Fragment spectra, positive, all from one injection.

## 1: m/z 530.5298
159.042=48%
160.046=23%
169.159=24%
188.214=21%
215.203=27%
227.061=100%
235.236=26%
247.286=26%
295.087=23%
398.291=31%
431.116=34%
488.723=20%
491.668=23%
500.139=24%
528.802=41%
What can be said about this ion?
Best ion formula, uncertain: C34H69NNaO+. Another ion of the same compound would help confirm this. Retention time: 12.1 min.

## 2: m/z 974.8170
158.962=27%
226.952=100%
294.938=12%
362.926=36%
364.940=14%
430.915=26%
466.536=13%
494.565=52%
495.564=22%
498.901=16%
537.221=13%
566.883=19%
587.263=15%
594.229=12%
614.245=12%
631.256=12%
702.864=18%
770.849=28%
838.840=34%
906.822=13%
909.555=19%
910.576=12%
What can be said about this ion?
Best ion formula, uncertain: C63H108NO6+. Much of the strong signal is not assigned to this ion. Retention time: 12.4 min.

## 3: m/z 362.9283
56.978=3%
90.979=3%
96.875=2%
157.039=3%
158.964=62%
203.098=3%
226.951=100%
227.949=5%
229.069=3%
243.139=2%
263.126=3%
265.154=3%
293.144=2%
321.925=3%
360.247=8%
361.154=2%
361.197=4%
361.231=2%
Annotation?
Likely inorganic or metal-containing ion. Retention time: 12.5 min.

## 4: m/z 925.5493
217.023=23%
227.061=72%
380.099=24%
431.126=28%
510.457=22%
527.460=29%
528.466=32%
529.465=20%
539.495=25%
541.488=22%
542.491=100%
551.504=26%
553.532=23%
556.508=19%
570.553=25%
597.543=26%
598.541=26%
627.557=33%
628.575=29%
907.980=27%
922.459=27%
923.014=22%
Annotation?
Best ion formula, uncertain: C55H74N4NaO7+. Another ion of the same compound would help confirm this. Retention time: 12.1 min.

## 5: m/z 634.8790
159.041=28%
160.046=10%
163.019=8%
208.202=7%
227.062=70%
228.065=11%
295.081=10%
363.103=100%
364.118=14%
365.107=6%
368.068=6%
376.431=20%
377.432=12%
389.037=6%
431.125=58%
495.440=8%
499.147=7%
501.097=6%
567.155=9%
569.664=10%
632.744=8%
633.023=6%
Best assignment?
Likely inorganic or metal-containing ion. A better scan would help confirm this. Retention time: 12.1 min.

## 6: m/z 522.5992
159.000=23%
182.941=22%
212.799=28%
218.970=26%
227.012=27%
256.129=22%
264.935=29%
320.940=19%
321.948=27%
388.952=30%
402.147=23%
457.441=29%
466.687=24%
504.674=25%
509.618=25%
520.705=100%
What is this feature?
Best ion formula, uncertain: C36H76N+. A better scan would help confirm this. Retention time: 12.3 min.

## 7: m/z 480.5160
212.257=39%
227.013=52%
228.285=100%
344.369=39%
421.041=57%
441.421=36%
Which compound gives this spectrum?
Best ion formula, uncertain: C32H66NO+. A better scan would help confirm this. Much of the strong signal is not assigned to this ion. Retention time: 12.3 min.

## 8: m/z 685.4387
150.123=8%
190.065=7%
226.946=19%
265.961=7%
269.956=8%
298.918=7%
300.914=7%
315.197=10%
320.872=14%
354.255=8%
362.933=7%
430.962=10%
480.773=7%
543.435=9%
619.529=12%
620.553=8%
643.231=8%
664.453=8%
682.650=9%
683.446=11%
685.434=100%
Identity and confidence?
Composition C42H63NaO4P+; not identified further. Another ion of the same compound would help confirm this. Retention time: 12.5 min.

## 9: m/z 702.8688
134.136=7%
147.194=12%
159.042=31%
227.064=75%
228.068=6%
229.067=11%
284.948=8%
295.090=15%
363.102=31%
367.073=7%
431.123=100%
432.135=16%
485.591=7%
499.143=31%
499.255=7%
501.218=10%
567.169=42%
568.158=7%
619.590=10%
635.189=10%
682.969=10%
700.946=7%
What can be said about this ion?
Likely salt cluster ion: C10H6O16F6Na9+. A better scan would help confirm this. Retention time: 12.0 min.

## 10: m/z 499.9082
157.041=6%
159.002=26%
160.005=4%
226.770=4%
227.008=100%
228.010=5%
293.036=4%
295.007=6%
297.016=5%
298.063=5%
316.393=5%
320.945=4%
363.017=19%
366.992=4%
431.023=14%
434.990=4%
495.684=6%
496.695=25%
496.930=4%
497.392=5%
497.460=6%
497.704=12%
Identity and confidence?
Likely inorganic or metal-containing ion. A better scan would help confirm this. Retention time: 12.2 min.

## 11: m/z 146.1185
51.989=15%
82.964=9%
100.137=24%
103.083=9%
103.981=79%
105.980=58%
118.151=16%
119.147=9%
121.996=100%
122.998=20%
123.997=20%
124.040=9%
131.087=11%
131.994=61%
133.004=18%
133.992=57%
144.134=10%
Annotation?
Best ion formula, uncertain: C7H16NO2+. Much of the strong signal is not assigned to this ion. Retention time: 12.2 min.

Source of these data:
Sample origin: Cyanobacteria
MS platform: maXis
Preparation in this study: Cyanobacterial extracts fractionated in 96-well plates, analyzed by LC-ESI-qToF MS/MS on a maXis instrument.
Method: LC-ESI-qToF MS/MS, maXis
Project: Cyanobacteria
